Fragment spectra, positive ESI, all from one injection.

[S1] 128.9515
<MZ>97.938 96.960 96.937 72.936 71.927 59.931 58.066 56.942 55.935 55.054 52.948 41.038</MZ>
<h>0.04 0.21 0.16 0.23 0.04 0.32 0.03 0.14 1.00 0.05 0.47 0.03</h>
Likely inorganic or metal-containing ion. (p = 0.80).

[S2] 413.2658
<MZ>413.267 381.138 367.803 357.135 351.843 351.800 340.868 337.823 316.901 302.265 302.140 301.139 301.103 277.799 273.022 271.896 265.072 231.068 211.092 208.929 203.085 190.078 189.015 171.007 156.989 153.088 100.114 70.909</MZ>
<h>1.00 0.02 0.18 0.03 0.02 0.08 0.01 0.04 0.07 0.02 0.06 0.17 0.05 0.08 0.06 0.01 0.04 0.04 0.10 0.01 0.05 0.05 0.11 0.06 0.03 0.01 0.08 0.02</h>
Ion formula probably C24H38NaO4+.

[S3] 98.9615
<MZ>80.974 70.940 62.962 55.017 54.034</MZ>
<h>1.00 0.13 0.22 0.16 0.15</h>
No annotation.

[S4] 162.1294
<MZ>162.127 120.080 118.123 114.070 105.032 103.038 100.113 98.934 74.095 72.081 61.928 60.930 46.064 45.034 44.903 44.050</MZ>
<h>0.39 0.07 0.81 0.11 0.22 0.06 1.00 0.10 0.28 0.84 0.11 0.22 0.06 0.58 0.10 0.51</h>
By mass alone: 72.081 C4H10N+, 44.050 C2H6N+.

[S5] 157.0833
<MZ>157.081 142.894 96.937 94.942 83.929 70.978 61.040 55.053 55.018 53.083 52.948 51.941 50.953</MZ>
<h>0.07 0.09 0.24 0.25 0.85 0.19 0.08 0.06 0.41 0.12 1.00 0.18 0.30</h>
Likely inorganic or metal-containing ion. (p = 0.80).

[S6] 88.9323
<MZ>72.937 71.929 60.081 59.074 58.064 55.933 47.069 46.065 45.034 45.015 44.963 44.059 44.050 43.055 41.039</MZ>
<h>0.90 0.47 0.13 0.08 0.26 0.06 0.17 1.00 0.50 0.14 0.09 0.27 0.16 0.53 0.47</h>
Probably not a sample metabolite as such: iron adduct ion, FeHO2+. (p = 0.97).

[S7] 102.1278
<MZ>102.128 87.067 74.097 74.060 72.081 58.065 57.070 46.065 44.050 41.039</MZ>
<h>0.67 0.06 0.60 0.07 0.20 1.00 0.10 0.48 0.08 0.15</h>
[M+H]+ of C6H15N, probably Triethylamine, CCN(CC)CC. Class: Organonitrogen compounds. (p = 0.80).
Chance of each structure for C6H15N [M+H]+: Triethylamine, CCN(CC)CC, p=80% | not listed, p=20%
Peak formulas, by exact mass: 102.128: C6H16N+ (precursor) | 74.097: C4H12N+ loss of C2H4 | 72.081: C4H10N+ loss of C2H6 | 58.065: C3H8N+ loss of C3H8 | 57.070: C4H9+ loss of C2H7N | 46.065: C2H8N+ loss of C4H8 | 44.050: C2H6N+ loss of C4H10 | 41.039: C3H5+ loss of C3H11N

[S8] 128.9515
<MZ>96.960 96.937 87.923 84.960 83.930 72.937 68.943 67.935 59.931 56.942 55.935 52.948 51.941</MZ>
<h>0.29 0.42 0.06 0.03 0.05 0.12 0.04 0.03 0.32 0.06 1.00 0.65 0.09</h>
Likely inorganic or metal-containing ion. (p = 0.80).

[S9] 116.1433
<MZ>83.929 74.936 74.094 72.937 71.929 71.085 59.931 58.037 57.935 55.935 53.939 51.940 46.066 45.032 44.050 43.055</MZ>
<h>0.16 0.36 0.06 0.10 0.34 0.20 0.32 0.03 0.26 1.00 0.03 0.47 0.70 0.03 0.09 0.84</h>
Ion C7H18N+, likely [M+H]+ of C7H17N; structure open. Some main peaks are unassigned, so the spectrum may be mixed.

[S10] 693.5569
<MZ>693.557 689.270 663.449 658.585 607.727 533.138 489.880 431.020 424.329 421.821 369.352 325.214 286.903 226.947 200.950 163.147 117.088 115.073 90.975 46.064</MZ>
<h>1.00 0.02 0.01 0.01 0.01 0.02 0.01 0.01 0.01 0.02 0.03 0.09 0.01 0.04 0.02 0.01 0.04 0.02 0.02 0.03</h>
By mass alone: 163.147 C12H19+, 46.064 C2H8N+.

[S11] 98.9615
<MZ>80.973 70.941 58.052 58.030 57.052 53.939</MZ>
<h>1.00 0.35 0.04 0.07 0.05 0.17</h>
Likely inorganic or metal-containing ion. (p = 0.80).

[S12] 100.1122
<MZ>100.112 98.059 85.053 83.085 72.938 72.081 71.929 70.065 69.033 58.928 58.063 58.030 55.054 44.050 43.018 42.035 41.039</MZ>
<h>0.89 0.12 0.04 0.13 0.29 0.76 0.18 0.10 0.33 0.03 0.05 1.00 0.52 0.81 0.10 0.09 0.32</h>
Ion C6H14N+, likely [M+H]+ of C6H13N; structure open. (p = 0.97).
Chance of each structure for C6H13N [M+H]+: CC1CCCCN1, p=13% | Cyclohexylamine, NC1CCCCC1, p=6% | 2,5-dimethylpyrrolidine, CC1CCC(C)N1, p=3% | not listed, p=78%
Peak formulas, by exact mass: 100.112: C6H14N+ (precursor) | 83.085: C6H11+ loss of NH3 | 72.081: C4H10N+ loss of C2H4 | 70.065: C4H8N+ loss of C2H6 | 55.054: C4H7+ loss of C2H7N | 44.050: C2H6N+ loss of C4H8 | 41.039: C3H5+ loss of C3H9N

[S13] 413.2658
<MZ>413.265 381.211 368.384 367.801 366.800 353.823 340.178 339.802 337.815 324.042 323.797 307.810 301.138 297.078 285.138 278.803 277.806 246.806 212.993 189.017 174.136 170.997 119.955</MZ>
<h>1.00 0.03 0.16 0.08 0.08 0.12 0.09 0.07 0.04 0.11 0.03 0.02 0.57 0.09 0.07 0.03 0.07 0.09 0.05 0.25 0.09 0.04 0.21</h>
Ion formula probably C24H38NaO4+.

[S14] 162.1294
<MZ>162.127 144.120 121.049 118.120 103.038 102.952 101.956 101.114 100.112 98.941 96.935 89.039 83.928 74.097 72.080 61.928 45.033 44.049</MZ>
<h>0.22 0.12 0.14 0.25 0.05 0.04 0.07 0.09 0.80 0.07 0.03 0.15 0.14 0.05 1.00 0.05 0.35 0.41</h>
By mass alone: 100.112 C6H14N+, 89.039 C7H5+, 72.080 C4H10N+, 44.049 C2H6N+.

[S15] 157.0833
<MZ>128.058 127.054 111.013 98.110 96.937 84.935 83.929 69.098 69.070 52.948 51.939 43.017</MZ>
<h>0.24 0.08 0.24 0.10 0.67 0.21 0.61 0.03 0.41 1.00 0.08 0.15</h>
Likely inorganic or metal-containing ion. (p = 0.80).

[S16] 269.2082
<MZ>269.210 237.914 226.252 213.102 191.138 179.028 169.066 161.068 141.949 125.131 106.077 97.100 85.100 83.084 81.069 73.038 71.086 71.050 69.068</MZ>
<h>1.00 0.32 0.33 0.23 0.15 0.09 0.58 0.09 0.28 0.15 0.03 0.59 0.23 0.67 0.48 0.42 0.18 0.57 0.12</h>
By mass alone: 97.100 C7H13+, 71.086 C5H11+.

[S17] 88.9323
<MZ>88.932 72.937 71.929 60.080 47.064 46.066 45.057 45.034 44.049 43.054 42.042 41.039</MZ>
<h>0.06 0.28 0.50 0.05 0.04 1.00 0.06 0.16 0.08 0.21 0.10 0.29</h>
Probably not a sample metabolite as such: iron adduct ion, FeHO2+. (p = 0.97).

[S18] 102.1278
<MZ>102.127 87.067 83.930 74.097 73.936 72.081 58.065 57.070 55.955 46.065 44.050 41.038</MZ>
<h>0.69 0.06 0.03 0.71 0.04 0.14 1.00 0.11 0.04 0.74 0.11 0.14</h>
[M+H]+ of C6H15N, probably Triethylamine, CCN(CC)CC. Class: Organonitrogen compounds. (p = 0.80).
Chance of each structure for C6H15N [M+H]+: Triethylamine, CCN(CC)CC, p=80% | not listed, p=20%
Peak formulas, by exact mass: 102.127: C6H16N+ (precursor) | 74.097: C4H12N+ loss of C2H4 | 72.081: C4H10N+ loss of C2H6 | 58.065: C3H8N+ loss of C3H8 | 57.070: C4H9+ loss of C2H7N | 46.065: C2H8N+ loss of C4H8 | 44.050: C2H6N+ loss of C4H10 | 41.038: C3H5+ loss of C3H11N

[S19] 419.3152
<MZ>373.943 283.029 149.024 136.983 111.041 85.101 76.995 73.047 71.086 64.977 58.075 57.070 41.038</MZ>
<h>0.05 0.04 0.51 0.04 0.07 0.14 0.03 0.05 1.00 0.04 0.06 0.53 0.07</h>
Tentatively Diisononyl phthalate, CC(C)CCCCCCOC(=O)c1ccccc1C(=O)OCCCCCCC(C)C or a related isomer (C26H42O4, [M+H]+). Class: Benzene and substituted derivatives. (p = 0.67).
Chance of each structure for C26H42O4 [M+H]+: Diisononyl phthalate, CC(C)CCCCCCOC(=O)c1ccccc1C(=O)OCCCCCCC(C)C, p=67% | Bis(3,5,5-trimethylhexyl) phthalate, CC(CCOC(=O)c1ccccc1C(=O)OCCC(C)CC(C)(C)C)CC(C)(C)C, p=8% | not listed, p=25%
Peak formulas, by exact mass: 149.024: C8H5O3+ | 85.101: C6H13+ | 71.086: C5H11+ | 57.070: C4H9+ | 41.038: C3H5+

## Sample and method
Source: Homo sapiens
Mass spectrometer: 6545 Q-TOF LC/MS
Study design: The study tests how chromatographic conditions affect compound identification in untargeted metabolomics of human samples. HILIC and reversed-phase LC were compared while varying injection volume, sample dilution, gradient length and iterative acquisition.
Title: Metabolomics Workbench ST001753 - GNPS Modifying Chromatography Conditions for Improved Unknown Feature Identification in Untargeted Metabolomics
